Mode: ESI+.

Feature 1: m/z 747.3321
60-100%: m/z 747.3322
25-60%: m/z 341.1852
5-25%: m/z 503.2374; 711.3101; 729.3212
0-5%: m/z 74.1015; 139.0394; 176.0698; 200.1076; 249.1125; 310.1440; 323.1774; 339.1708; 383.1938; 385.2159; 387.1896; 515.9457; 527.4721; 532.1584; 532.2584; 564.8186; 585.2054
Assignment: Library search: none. No confident formula. Precursor loses H2O to 729.3212, 2 H2O to 711.3101. Retention 237 s.

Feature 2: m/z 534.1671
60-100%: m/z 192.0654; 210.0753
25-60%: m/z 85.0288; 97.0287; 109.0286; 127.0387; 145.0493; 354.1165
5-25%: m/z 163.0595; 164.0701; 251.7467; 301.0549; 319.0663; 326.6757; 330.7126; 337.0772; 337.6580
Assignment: Ion formula C18H32NO17+; adduct and structure open. This scan alone may not settle the call. (p = 0.94). Retention 115 s.
Peak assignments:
  m/z 85.0288 C4H5O2+
  m/z 97.0287 C5H5O2+
  m/z 109.0286 C6H5O2+
  m/z 127.0387 C6H7O3+
  m/z 145.0493 C6H9O4+
  m/z 163.0595 C6H11O5+
  m/z 164.0701 C9H10NO2+
  m/z 192.0654 C10H10NO3+
  m/z 210.0753 C10H12NO4+

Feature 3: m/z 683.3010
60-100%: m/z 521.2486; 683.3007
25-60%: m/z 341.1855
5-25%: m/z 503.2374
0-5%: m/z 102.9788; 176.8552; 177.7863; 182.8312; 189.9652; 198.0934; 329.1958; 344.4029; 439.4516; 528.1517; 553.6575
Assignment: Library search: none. Tentative formulas, best first: C32H47N2O14+ (60% of fragment height). Precursor loses C6H10O5 to 521.2486, C6H12O6 to 503.2374. Retention 148 s.

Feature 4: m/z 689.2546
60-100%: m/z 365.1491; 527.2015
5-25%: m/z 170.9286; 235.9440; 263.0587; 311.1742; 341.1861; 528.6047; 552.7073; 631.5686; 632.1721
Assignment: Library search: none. No confident formula. Precursor loses C6H10O5 to 527.2015, C12H20O10 to 365.1491. Retention 226 s.

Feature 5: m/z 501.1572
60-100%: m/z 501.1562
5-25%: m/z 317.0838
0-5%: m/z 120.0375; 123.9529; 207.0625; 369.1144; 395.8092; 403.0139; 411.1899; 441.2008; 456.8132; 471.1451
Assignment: Tentatively COc1cc(OC2OC(COC3OC(C)C(O)C(O)C3O)C(O)C(O)C2O)cc(O)c1OC or a related isomer (C20H30O13, [M+Na]+). Likely class: Organooxygen compounds. This ion alone may not settle the call. (p = 0.52). Retention 161 s.
Peak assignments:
  m/z 207.0625 C9H12NaO4+
  m/z 317.0838 C11H18NaO9+
  m/z 369.1144 C15H22NaO9+
  m/z 501.1562 precursor

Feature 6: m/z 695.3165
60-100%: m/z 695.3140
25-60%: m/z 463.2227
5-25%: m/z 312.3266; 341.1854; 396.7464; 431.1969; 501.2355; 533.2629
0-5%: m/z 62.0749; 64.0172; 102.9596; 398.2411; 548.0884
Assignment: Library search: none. Tentative formulas, best first: C37H47N2O11+ (68% of fragment height). Precursor loses C6H10O5 to 533.2629. Retention 188 s.

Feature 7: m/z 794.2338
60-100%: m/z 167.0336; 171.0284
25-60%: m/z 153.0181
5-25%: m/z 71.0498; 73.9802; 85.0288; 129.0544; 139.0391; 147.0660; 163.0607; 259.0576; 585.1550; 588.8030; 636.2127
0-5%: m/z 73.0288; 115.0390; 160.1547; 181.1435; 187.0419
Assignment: Tentative composition C32H44NO22+. This ion alone may not settle the call. (p = 0.63). Retention 204 s.
Peak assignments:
  m/z 71.0498 C4H7O+
  m/z 73.0288 C3H5O2+
  m/z 85.0288 C4H5O2+
  m/z 115.0390 C5H7O3+
  m/z 129.0544 C6H9O3+
  m/z 139.0391 C7H7O3+
  m/z 153.0181 C7H5O4+
  m/z 163.0607 C6H11O5+
  m/z 167.0336 C8H7O4+
  m/z 171.0284 C7H7O5+
  m/z 636.2127 C26H38NO17+

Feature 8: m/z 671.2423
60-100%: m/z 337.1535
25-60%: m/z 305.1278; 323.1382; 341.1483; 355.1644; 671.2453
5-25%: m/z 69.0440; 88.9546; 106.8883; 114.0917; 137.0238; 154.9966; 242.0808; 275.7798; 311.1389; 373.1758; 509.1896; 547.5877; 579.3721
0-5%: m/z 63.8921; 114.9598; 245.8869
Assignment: Tentative composition C33H39N2O13+. (p = 0.64). Retention 202 s.
Peak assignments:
  m/z 69.0440 C3H5N2+
  m/z 114.0917 C6H12NO+
  m/z 137.0238 C7H5O3+
  m/z 242.0808 C14H12NO3+
  m/z 305.1278 C19H17N2O2+
  m/z 311.1389 C18H19N2O3+
  m/z 323.1382 C19H19N2O3+
  m/z 337.1535 C20H21N2O3+
  m/z 341.1483 C19H21N2O4+
  m/z 355.1644 C20H23N2O4+
  m/z 373.1758 C20H25N2O5+
  m/z 509.1896 C24H31NO11+•
  m/z 671.2453 precursor

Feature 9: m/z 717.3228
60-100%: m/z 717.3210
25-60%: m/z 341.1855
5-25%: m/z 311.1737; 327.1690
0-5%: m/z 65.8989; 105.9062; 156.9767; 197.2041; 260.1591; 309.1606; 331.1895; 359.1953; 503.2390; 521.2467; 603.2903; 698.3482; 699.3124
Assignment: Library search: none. No confident formula. Precursor loses H2O to 699.3124. Retention 211 s.

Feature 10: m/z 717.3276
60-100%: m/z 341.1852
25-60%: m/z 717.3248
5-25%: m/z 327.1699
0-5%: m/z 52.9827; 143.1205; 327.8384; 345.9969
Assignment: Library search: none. Tentative formulas, best first: C29H53N2O18+ (74% of fragment height). Retention 151 s.

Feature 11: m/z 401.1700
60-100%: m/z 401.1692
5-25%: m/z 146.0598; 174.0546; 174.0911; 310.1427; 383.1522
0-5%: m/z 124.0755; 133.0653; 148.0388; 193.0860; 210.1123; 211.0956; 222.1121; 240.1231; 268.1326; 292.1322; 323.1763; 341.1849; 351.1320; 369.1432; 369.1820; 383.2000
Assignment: Tentative composition C21H25N2O6+. (p = 0.55). Retention 199 s.
Peak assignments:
  m/z 124.0755 C7H10NO+
  m/z 133.0653 C9H9O+
  m/z 146.0598 C9H8NO+
  m/z 148.0388 C8H6NO2+
  m/z 174.0546 C10H8NO2+
  m/z 174.0911 C11H12NO+
  m/z 193.0860 C11H13O3+
  m/z 210.1123 C11H16NO3+
  m/z 211.0956 C11H15O4+
  m/z 222.1121 C12H16NO3+
  m/z 240.1231 C12H18NO4+
  m/z 268.1326 C17H18NO2+
  m/z 292.1322 C19H18NO2+
  m/z 310.1427 C19H20NO3+ (C2H5NO3 lost)
  m/z 369.1432 C20H21N2O5+ (CH4O lost)
  m/z 401.1692 precursor

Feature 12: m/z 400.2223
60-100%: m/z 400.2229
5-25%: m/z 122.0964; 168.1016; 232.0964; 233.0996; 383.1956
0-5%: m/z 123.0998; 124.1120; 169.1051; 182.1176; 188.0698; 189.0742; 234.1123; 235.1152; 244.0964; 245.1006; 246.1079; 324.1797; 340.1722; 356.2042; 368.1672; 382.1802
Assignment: Tentative composition C22H30N3O4+. (p = 0.84). Retention 237 s.
Peak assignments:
  m/z 122.0964 C8H12N+
  m/z 124.1120 C8H14N+
  m/z 168.1016 C9H14NO2+
  m/z 182.1176 C10H16NO2+
  m/z 188.0698 C11H10NO2+
  m/z 232.0964 C13H14NO3+
  m/z 234.1123 C13H16NO3+
  m/z 244.0964 C14H14NO3+
  m/z 383.1956 C22H27N2O4+ (NH3 lost)
  m/z 400.2229 precursor

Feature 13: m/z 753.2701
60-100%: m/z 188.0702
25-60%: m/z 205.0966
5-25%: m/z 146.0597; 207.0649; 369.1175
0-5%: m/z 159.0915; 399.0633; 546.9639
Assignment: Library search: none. Tentative formulas, best first: C34H45N2O17+ (96% of fragment height). Assuming C34H45N2O17+: peaks explained: 369.1175 C17H21O9+, 207.0649 C11H11O4+, 205.0966 C11H13N2O2+, 188.0702 C11H10NO2+, 146.0597 C9H8NO+. Retention 201 s.

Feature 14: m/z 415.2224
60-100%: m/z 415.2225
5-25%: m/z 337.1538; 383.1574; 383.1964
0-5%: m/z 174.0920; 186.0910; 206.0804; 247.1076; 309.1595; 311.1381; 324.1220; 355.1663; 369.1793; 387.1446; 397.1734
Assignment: Ion C23H31N2O5+, likely [M+H]+ of C23H30N2O5; structure open. (p = 0.90). Retention 226 s.
Peak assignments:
  m/z 174.0920 C11H12NO+
  m/z 186.0910 C12H12NO+
  m/z 206.0804 C11H12NO3+
  m/z 309.1595 C19H21N2O2+
  m/z 311.1381 C18H19N2O3+
  m/z 337.1538 C20H21N2O3+ (C3H10O2 lost)
  m/z 383.1964 C22H27N2O4+ (CH4O lost)
  m/z 415.2225 precursor

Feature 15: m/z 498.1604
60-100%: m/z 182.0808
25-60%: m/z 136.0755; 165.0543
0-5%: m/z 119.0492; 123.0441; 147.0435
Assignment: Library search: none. Tentative formulas, best first: C22H28NO12+ (100% of fragment height); C23H32NO7S2+ (100% of fragment height). The first would be C22H24O12 as [M+NH4]+. Assuming C22H28NO12+: main product ions: 182.0808 C9H12NO3+, 165.0543 C9H9O3+. Retention 138 s.

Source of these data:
Organism: Hedera canariensis
Instrument: Orbitrap Fusion
Study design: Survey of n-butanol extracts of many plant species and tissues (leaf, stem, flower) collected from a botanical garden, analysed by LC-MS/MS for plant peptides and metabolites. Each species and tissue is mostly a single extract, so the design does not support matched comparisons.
Material: stem
Setting: botanical garden, adult live plants
Dataset: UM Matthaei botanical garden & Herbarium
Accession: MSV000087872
